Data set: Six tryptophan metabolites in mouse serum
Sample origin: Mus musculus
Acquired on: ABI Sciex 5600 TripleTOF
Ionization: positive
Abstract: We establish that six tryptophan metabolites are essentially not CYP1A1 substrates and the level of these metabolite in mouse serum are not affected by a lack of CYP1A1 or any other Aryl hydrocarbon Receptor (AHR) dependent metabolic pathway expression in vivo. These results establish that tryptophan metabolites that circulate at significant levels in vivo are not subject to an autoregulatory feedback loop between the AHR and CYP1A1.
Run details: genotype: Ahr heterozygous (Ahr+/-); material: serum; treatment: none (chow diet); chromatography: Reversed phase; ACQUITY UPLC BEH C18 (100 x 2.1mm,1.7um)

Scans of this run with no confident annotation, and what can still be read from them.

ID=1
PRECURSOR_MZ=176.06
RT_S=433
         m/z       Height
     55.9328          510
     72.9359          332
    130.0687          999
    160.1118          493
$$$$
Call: Reads as inorganic or metal-containing ion. A better scan would help confirm this. Estimated probability 0.78.

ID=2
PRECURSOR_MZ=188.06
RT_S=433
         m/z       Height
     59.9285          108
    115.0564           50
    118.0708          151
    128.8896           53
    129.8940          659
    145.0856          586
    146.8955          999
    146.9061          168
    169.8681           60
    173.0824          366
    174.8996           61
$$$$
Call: Reads as inorganic or metal-containing ion. A better scan would help confirm this. Estimated probability 0.78.

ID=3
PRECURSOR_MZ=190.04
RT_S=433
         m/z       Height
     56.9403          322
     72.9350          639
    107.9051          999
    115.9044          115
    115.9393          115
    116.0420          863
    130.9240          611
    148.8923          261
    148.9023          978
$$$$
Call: Reads as inorganic or metal-containing ion. A better scan would help confirm this. Estimated probability 0.78.

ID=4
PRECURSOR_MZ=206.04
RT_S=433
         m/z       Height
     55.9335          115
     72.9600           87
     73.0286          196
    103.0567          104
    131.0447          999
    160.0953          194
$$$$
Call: Reads as inorganic or metal-containing ion. A better scan would help confirm this. Estimated probability 0.78.

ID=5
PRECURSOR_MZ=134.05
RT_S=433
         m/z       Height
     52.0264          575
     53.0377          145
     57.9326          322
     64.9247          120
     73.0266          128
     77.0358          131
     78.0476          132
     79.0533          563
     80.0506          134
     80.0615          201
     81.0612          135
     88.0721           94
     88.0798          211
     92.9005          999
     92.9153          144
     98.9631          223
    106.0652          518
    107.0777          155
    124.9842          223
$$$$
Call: Reads as inorganic or metal-containing ion. A better scan would help confirm this. Estimated probability 0.78.

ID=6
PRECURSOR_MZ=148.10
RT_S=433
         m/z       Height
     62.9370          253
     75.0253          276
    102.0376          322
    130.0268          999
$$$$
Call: Reads as inorganic or metal-containing ion. A better scan would help confirm this. Estimated probability 0.78.

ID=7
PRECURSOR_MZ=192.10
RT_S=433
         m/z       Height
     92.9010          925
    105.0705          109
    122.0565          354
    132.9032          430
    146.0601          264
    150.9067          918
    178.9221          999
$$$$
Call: Reads as inorganic or metal-containing ion. A better scan would help confirm this. Estimated probability 0.78.

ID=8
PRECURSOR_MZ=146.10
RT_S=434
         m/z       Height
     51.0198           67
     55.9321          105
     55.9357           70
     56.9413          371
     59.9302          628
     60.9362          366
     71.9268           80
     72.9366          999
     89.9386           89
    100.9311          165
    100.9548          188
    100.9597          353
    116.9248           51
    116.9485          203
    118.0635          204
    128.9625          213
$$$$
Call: Reads as inorganic or metal-containing ion. Estimated probability 0.80.

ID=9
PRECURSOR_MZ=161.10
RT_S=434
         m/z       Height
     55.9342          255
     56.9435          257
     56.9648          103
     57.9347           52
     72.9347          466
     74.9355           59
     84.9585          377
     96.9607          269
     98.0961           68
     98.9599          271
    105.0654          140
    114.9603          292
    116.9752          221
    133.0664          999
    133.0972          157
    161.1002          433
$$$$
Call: Reads as inorganic or metal-containing ion. A better scan would help confirm this. Estimated probability 0.78.

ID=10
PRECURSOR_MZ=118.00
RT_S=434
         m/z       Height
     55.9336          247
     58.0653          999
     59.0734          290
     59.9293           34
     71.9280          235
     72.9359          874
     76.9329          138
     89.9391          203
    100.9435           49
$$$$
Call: Reads as inorganic or metal-containing ion. Estimated probability 0.80.

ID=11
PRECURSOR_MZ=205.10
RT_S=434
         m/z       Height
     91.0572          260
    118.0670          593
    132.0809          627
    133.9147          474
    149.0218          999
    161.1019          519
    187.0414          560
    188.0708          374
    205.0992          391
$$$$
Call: Reads as inorganic or metal-containing ion. A better scan would help confirm this. Estimated probability 0.78.

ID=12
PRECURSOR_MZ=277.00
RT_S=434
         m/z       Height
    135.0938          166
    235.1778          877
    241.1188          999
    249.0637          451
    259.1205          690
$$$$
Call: Reads as inorganic or metal-containing ion. A better scan would help confirm this. Estimated probability 0.78.

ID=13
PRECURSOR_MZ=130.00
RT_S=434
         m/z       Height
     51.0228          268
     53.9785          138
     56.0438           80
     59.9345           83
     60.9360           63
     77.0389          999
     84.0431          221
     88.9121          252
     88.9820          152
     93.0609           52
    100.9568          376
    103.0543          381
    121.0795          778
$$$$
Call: Reads as inorganic or metal-containing ion. A better scan would help confirm this. Estimated probability 0.78.

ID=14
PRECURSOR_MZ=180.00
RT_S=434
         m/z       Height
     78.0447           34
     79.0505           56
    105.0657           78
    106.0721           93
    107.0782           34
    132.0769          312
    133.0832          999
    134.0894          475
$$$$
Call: Reads as inorganic or metal-containing ion. A better scan would help confirm this. Estimated probability 0.78.

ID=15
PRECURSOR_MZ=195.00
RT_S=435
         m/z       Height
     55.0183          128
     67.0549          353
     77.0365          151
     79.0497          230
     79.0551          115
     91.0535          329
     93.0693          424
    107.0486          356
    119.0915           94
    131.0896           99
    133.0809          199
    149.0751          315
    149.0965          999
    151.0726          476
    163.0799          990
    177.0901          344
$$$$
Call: No confident match or formula.
